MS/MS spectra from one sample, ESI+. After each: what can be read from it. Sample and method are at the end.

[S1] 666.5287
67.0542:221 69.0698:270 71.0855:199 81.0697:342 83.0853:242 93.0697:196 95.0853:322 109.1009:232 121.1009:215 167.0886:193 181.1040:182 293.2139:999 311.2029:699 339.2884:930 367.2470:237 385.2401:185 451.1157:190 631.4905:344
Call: Tentative composition C39H72NO7+. Another ion of the same compound would help confirm this. RT 10.0 min.
Peak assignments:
  631.4905 = C39H67O6+ loss of H2O + NH3
  367.2470 = C21H35O5+
  339.2884 = C21H39O3+
  293.2139 = C21H27N+•
  109.1009 = C8H13+
  95.0853 = C7H11+
  93.0697 = C7H9+
  83.0853 = C6H11+
  81.0697 = C6H9+
  71.0855 = C5H11+
  69.0698 = C5H9+
  67.0542 = C5H7+

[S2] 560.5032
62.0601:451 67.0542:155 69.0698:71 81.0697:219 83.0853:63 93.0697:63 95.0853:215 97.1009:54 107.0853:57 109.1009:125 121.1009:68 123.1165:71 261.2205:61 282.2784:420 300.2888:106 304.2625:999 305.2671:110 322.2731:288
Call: Tentative composition C36H66NO3+. A better scan would help confirm this. RT 10.0 min.
Peak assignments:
  322.2731 = C20H36NO2+
  304.2625 = C20H34NO+
  300.2888 = C18H38NO2+
  282.2784 = C18H36NO+
  261.2205 = C18H29O+
  123.1165 = C9H15+
  109.1009 = C8H13+
  107.0853 = C8H11+
  97.1009 = C7H13+
  95.0853 = C7H11+
  93.0697 = C7H9+
  83.0853 = C6H11+
  81.0697 = C6H9+
  69.0698 = C5H9+
  67.0542 = C5H7+
  62.0601 = C2H8NO+

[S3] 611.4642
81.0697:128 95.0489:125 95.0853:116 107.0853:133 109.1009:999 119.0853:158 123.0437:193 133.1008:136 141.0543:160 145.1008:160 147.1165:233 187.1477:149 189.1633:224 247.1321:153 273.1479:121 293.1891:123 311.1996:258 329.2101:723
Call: Tentative composition C39H63O5+. Another ion of the same compound would help confirm this. RT 10.0 min.
Peak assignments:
  329.2101 = C21H29O3+
  311.1996 = C21H27O2+
  293.1891 = C21H25O+
  273.1479 = C17H21O3+
  247.1321 = C15H19O3+
  189.1633 = C14H21+
  187.1477 = C14H19+
  147.1165 = C11H15+
  145.1008 = C11H13+
  141.0543 = C7H9O3+
  133.1008 = C10H13+
  123.0437 = C7H7O2+
  119.0853 = C9H11+
  109.1009 = C8H13+
  107.0853 = C8H11+
  95.0853 = C7H11+
  95.0489 = C6H7O+
  81.0697 = C6H9+

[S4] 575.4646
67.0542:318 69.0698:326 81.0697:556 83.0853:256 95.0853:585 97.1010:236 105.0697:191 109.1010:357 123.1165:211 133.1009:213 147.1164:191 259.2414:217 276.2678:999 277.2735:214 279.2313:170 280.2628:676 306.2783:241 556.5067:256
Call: Tentative composition C36H63O5+. A better scan would help confirm this. RT 10.0 min.
Peak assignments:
  279.2313 = C18H31O2+
  259.2414 = C19H31+
  147.1164 = C11H15+
  133.1009 = C10H13+
  123.1165 = C9H15+
  109.1010 = C8H13+
  105.0697 = C8H9+
  97.1010 = C7H13+
  95.0853 = C7H11+
  83.0853 = C6H11+
  81.0697 = C6H9+
  69.0698 = C5H9+
  67.0542 = C5H7+

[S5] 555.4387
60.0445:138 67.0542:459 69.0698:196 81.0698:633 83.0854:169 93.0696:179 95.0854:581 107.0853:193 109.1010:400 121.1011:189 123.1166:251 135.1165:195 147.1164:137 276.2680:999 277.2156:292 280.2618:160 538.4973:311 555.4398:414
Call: Fragments with one fitting formula: 147.1164 C11H15+, 135.1165 C10H15+, 123.1166 C9H15+, 109.1010 C8H13+, 107.0853 C8H11+, 95.0854 C7H11+, 93.0696 C7H9+, 83.0854 C6H11+, 81.0698 C6H9+, 69.0698 C5H9+, 67.0542 C5H7+, 60.0445 C2H6NO+. RT 10.0 min.

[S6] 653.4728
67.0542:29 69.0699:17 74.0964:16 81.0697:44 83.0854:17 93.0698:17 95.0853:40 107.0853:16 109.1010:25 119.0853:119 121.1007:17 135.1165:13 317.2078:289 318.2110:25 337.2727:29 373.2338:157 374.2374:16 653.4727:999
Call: Ion C39H66NaO6+, likely [M+Na]+ of C39H66O6; structure open. RT 10.0 min.
Peak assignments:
  653.4727 = C39H66NaO6+ (precursor)
  373.2338 = C21H34NaO4+
  337.2727 = C21H37O3+
  317.2078 = C18H30NaO3+
  135.1165 = C10H15+
  119.0853 = C9H11+
  109.1010 = C8H13+
  107.0853 = C8H11+
  95.0853 = C7H11+
  93.0698 = C7H9+
  83.0854 = C6H11+
  81.0697 = C6H9+
  69.0699 = C5H9+
  67.0542 = C5H7+

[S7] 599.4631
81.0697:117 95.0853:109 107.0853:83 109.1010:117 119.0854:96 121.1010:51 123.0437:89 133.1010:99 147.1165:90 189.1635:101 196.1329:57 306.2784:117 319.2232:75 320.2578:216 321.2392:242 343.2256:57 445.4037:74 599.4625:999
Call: Tentative composition C36H64NaO5+. RT 10.0 min.
Peak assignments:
  599.4625 = C36H64NaO5+ (precursor)
  445.4037 = C30H53O2+
  321.2392 = C18H34NaO3+
  319.2232 = C18H32NaO3+
  189.1635 = C14H21+
  147.1165 = C11H15+
  133.1010 = C10H13+
  123.0437 = C7H7O2+
  119.0854 = C9H11+
  109.1010 = C8H13+
  107.0853 = C8H11+
  95.0853 = C7H11+
  81.0697 = C6H9+

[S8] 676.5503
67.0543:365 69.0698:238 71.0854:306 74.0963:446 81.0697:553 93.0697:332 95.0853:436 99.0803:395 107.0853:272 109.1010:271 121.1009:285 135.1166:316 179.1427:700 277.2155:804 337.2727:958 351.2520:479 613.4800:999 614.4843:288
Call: Ranked ion formulas (unconfirmed): C41H74NO6+ (score 0.77, explains 96%). Assuming C41H74NO6+: main product ions: 613.4800 C39H65O5+, 351.2520 C21H35O4+, 337.2727 C21H37O3+, 277.2155 C18H29O2+, 179.1427 C12H19O+, 135.1166 C10H15+, 109.1010 C8H13+, 107.0853 C8H11+, 99.0803 C6H11O+, 95.0853 C7H11+, 93.0697 C7H9+, 81.0697 C6H9+, 71.0854 C5H11+, 69.0698 C5H9+, 67.0543 C5H7+. RT 10.0 min.

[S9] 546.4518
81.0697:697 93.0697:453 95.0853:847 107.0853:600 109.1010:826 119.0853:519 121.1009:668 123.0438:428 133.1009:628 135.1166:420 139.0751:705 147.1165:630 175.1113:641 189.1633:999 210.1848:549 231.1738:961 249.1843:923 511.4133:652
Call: Tentative composition C34H60NO4+. A better scan would help confirm this. RT 10.0 min.
Peak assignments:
  511.4133 = C34H55O3+ loss of H2O + NH3
  249.1843 = C16H25O2+
  231.1738 = C16H23O+
  210.1848 = C13H24NO+
  189.1633 = C14H21+
  175.1113 = C12H15O+
  147.1165 = C11H15+
  139.0751 = C8H11O2+
  135.1166 = C10H15+
  133.1009 = C10H13+
  123.0438 = C7H7O2+
  119.0853 = C9H11+
  109.1010 = C8H13+
  107.0853 = C8H11+
  95.0853 = C7H11+
  93.0697 = C7H9+
  81.0697 = C6H9+

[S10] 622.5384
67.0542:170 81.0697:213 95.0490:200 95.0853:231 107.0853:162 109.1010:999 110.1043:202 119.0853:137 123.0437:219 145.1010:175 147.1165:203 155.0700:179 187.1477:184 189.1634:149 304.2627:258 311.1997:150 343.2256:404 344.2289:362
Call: Composition C38H72NO5+; not identified further. A better scan would help confirm this. RT 10.0 min.
Peak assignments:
  311.1997 = C21H27O2+
  304.2627 = C20H34NO+
  189.1634 = C14H21+
  187.1477 = C14H19+
  155.0700 = C8H11O3+
  147.1165 = C11H15+
  145.1010 = C11H13+
  123.0437 = C7H7O2+
  119.0853 = C9H11+
  109.1010 = C8H13+
  107.0853 = C8H11+
  95.0853 = C7H11+
  95.0490 = C6H7O+
  81.0697 = C6H9+
  67.0542 = C5H7+

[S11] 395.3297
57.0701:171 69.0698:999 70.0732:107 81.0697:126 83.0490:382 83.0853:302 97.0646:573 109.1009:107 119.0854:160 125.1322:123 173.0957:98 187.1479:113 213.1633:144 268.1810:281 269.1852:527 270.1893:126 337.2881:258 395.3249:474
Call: Ion C28H43O+, likely [M+H]+ of C28H42O; structure open. Class: Steroids and steroid derivatives. RT 10.0 min.
Chance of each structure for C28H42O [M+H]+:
  0.32 CC(C)C(C)C=CC(C)C1CCC2C3C=CC4=CC(=O)CCC4(C)C3CCC12C
  0.10 CC(C)C(C)C=CC(C)C1CCC2C1CCC1C3(C)CCC(=O)C=C3C=CC21C
  0.58 not listed
Peak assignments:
  337.2881 = C25H37+ loss of C3H6O
  268.1810 = C19H24O+•
  213.1633 = C16H21+
  187.1479 = C14H19+
  173.0957 = C12H13O+
  125.1322 = C9H17+
  119.0854 = C9H11+
  109.1009 = C8H13+
  97.0646 = C6H9O+
  83.0853 = C6H11+
  83.0490 = C5H7O+
  81.0697 = C6H9+
  69.0698 = C5H9+
  57.0701 = C4H9+

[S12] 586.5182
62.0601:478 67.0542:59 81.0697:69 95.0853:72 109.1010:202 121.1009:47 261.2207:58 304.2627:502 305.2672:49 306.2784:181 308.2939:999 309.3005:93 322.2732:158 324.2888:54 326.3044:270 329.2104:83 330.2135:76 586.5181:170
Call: Tentative composition C38H68NO3+. RT 10.0 min.
Peak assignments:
  586.5181 = C38H68NO3+ (precursor)
  326.3044 = C20H40NO2+
  324.2888 = C20H38NO2+
  322.2732 = C20H36NO2+
  308.2939 = C20H38NO+
  306.2784 = C20H36NO+
  304.2627 = C20H34NO+
  261.2207 = C18H29O+
  109.1010 = C8H13+
  95.0853 = C7H11+
  81.0697 = C6H9+
  67.0542 = C5H7+
  62.0601 = C2H8NO+

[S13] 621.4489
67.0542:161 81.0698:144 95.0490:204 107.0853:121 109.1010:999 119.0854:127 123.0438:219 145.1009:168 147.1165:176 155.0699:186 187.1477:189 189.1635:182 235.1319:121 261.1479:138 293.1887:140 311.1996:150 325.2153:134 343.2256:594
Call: Ranked ion formulas (unconfirmed): C40H61O5+ (score 0.33, explains 100%). Fragments with one fitting formula: 155.0699 C8H11O3+, 147.1165 C11H15+, 145.1009 C11H13+, 123.0438 C7H7O2+, 119.0854 C9H11+, 109.1010 C8H13+, 107.0853 C8H11+, 95.0490 C6H7O+, 81.0698 C6H9+, 67.0542 C5H7+. RT 10.0 min.

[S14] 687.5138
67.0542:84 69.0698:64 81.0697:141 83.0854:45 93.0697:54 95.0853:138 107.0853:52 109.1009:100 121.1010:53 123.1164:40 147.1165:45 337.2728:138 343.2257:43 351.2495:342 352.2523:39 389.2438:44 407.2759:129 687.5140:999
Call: Ion C40H72NaO7+, likely [M+Na]+ of C40H72O7; structure open. Another ion of the same compound would help confirm this. RT 10.0 min.
Peak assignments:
  687.5140 = C40H72NaO7+ (precursor)
  407.2759 = C22H40NaO5+
  351.2495 = C19H36NaO4+
  343.2257 = C22H31O3+
  337.2728 = C21H37O3+
  147.1165 = C11H15+
  123.1164 = C9H15+
  109.1009 = C8H13+
  107.0853 = C8H11+
  95.0853 = C7H11+
  93.0697 = C7H9+
  83.0854 = C6H11+
  81.0697 = C6H9+
  69.0698 = C5H9+
  67.0542 = C5H7+

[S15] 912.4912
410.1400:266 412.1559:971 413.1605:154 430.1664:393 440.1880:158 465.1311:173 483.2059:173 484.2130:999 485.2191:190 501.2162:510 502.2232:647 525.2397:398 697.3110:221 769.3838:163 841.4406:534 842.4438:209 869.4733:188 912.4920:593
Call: Tentative composition C46H74NO17+. Another ion of the same compound would help confirm this. RT 10.0 min.
Peak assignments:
  912.4920 = C46H74NO17+ (precursor)
  869.4733 = C44H71NO16+•
  769.3838 = C38H59NO15+•
  525.2397 = C22H39NO13+•
  501.2162 = C20H37O14+
  483.2059 = C20H35O13+
  410.1400 = C16H26O12+•

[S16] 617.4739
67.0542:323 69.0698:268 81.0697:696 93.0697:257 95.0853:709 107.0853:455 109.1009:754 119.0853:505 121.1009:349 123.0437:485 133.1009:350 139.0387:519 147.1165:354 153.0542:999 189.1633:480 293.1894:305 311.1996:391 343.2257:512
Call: Tentative composition C36H66NaO6+. Another ion of the same compound would help confirm this. RT 10.0 min.
Peak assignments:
  311.1996 = C21H27O2+
  293.1894 = C21H25O+
  189.1633 = C14H21+
  153.0542 = C8H9O3+
  147.1165 = C11H15+
  139.0387 = C7H7O3+
  133.1009 = C10H13+
  123.0437 = C7H7O2+
  119.0853 = C9H11+
  109.1009 = C8H13+
  107.0853 = C8H11+
  95.0853 = C7H11+
  93.0697 = C7H9+
  81.0697 = C6H9+
  69.0698 = C5H9+
  67.0542 = C5H7+

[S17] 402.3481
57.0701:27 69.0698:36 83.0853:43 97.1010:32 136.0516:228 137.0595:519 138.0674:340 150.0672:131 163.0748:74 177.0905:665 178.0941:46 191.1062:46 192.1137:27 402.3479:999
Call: Fragments with one fitting formula: 137.0595 C8H9O2+, 83.0853 C6H11+, 69.0698 C5H9+. RT 10.1 min.

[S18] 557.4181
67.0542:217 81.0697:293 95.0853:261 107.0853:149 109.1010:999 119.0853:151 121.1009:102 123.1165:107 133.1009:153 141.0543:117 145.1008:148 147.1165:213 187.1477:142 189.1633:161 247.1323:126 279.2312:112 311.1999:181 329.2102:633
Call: Tentative composition C35H57O5+. RT 10.1 min.
Peak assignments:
  329.2102 = C21H29O3+
  311.1999 = C21H27O2+
  279.2312 = C18H31O2+
  247.1323 = C15H19O3+
  189.1633 = C14H21+
  187.1477 = C14H19+
  147.1165 = C11H15+
  145.1008 = C11H13+
  141.0543 = C7H9O3+
  133.1009 = C10H13+
  123.1165 = C9H15+
  119.0853 = C9H11+
  109.1010 = C8H13+
  107.0853 = C8H11+
  95.0853 = C7H11+
  81.0697 = C6H9+
  67.0542 = C5H7+

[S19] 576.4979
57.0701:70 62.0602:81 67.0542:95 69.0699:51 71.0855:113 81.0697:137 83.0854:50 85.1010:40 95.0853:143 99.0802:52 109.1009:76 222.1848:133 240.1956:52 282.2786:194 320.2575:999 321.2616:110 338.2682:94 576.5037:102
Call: Tentative composition C36H66NO4+. Another ion of the same compound would help confirm this. RT 10.1 min.
Peak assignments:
  576.5037 = C36H66NO4+ (precursor)
  338.2682 = C20H36NO3+
  320.2575 = C20H34NO2+
  282.2786 = C18H36NO+
  240.1956 = C14H26NO2+
  222.1848 = C14H24NO+
  109.1009 = C8H13+
  99.0802 = C6H11O+
  95.0853 = C7H11+
  85.1010 = C6H13+
  83.0854 = C6H11+
  81.0697 = C6H9+
  71.0855 = C5H11+
  69.0699 = C5H9+
  67.0542 = C5H7+
  62.0602 = C2H8NO+
  57.0701 = C4H9+

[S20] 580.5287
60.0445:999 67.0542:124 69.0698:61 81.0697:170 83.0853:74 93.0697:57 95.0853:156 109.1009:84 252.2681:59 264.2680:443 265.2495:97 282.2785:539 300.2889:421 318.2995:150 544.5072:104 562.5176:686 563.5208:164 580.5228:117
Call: Tentatively the lipid Cer 36:2;O3 (C36H69NO4, [M+H]+). RT 10.1 min.
Peak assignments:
  580.5228 = C36H70NO4+ (precursor)
  562.5176 = C36H68NO3+ loss of H2O
  544.5072 = C36H66NO2+ loss of 2 H2O
  318.2995 = C18H40NO3+
  300.2889 = C18H38NO2+
  282.2785 = C18H36NO+
  264.2680 = C18H34N+
  252.2681 = C17H34N+
  109.1009 = C8H13+
  95.0853 = C7H11+
  93.0697 = C7H9+
  83.0853 = C6H11+
  81.0697 = C6H9+
  69.0698 = C5H9+
  67.0542 = C5H7+
  60.0445 = C2H6NO+

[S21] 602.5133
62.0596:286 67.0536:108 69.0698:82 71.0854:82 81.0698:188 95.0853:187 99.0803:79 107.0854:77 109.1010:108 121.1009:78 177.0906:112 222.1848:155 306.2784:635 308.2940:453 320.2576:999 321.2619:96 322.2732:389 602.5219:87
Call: Tentative composition C38H68NO4+. A better scan would help confirm this. RT 10.1 min.
Peak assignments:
  322.2732 = C20H36NO2+
  320.2576 = C20H34NO2+
  308.2940 = C20H38NO+
  306.2784 = C20H36NO+
  222.1848 = C14H24NO+
  177.0906 = C11H13O2+
  109.1010 = C8H13+
  107.0854 = C8H11+
  99.0803 = C6H11O+
  95.0853 = C7H11+
  81.0698 = C6H9+
  71.0854 = C5H11+
  69.0698 = C5H9+
  67.0536 = C5H7+
  62.0596 = C2H8NO+

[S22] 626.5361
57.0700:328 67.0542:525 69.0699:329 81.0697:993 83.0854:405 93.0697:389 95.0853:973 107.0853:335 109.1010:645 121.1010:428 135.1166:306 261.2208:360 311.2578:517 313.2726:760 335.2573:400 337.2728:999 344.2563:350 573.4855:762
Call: Tentative composition C37H72NO6+. RT 10.1 min.
Peak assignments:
  573.4855 = C37H65O4+ loss of 2 H2O + NH3
  337.2728 = C21H37O3+
  335.2573 = C21H35O3+
  313.2726 = C19H37O3+
  311.2578 = C19H35O3+
  261.2208 = C18H29O+
  135.1166 = C10H15+
  109.1010 = C8H13+
  107.0853 = C8H11+
  95.0853 = C7H11+
  93.0697 = C7H9+
  83.0854 = C6H11+
  81.0697 = C6H9+
  69.0699 = C5H9+
  67.0542 = C5H7+
  57.0700 = C4H9+

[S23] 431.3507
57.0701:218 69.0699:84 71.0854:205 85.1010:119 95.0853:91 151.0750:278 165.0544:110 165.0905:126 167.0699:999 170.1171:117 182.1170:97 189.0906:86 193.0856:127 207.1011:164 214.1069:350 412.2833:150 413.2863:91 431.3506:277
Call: Ion C28H47O3+, likely [M+H]+ of C28H46O3; structure open. RT 10.1 min.
Chance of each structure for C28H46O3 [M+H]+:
  0.25 CC(=CCC1=C(O)C(C)=C(C)C(=O)C1=O)CCCC(C)CCCC(C)CCCC(C)C
  0.19 CC1=C(C)C2=C(CCC(C)(CCCC(C)CCCC(C)CCCC(C)C)O2)C(=O)C1=O
  0.03 2-hexadecyl-2,7,8-trimethyl-3,4-dihydrochromene-5,6-dione, CCCCCCCCCCCCCCCCC1(C)CCC2=C(O1)C(C)=C(C)C(=O)C2=O
  0.53 not listed
Peak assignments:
  431.3506 = C28H47O3+ (precursor)
  207.1011 = C12H15O3+
  193.0856 = C11H13O3+
  189.0906 = C12H13O2+
  167.0699 = C9H11O3+
  165.0905 = C10H13O2+
  165.0544 = C9H9O3+
  151.0750 = C9H11O2+
  95.0853 = C7H11+
  85.1010 = C6H13+
  71.0854 = C5H11+
  69.0699 = C5H9+
  57.0701 = C4H9+

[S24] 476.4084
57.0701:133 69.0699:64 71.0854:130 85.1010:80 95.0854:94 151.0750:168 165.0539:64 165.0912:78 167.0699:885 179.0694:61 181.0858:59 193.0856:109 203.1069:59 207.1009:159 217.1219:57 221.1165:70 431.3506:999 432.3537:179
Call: Tentative composition C30H54NO3+. The call may need more than this one scan. RT 10.1 min.
Peak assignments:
  431.3506 = C28H47O3+ loss of C2H7N
  221.1165 = C13H17O3+
  217.1219 = C14H17O2+
  207.1009 = C12H15O3+
  203.1069 = C13H15O2+
  193.0856 = C11H13O3+
  181.0858 = C10H13O3+
  179.0694 = C10H11O3+
  167.0699 = C9H11O3+
  165.0912 = C10H13O2+
  165.0539 = C9H9O3+
  151.0750 = C9H11O2+
  95.0854 = C7H11+
  85.1010 = C6H13+
  71.0854 = C5H11+
  69.0699 = C5H9+
  57.0701 = C4H9+

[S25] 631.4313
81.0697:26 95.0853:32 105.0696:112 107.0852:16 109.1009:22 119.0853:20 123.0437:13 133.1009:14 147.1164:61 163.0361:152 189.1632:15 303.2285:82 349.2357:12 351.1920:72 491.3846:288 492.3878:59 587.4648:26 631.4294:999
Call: Ion C39H60NaO5+, likely [M+Na]+ of C39H60O5; structure open. RT 10.2 min.
Peak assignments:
  631.4294 = C39H60NaO5+ (precursor)
  491.3846 = C32H52NaO2+
  351.1920 = C21H28NaO3+
  349.2357 = C21H33O4+
  303.2285 = C18H32NaO2+
  189.1632 = C14H21+
  163.0361 = C7H8NaO3+
  147.1164 = C11H15+
  133.1009 = C10H13+
  123.0437 = C7H7O2+
  119.0853 = C9H11+
  109.1009 = C8H13+
  107.0852 = C8H11+
  105.0696 = C8H9+
  95.0853 = C7H11+
  81.0697 = C6H9+

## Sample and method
Source: Alternaria
Acquired on: Q Exactive
Material: fungal culture extract
Method: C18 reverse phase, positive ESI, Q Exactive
Time: 3 weeks
Extract: ethyl acetate
Study: Chemical and Genetic Fungal Diversity
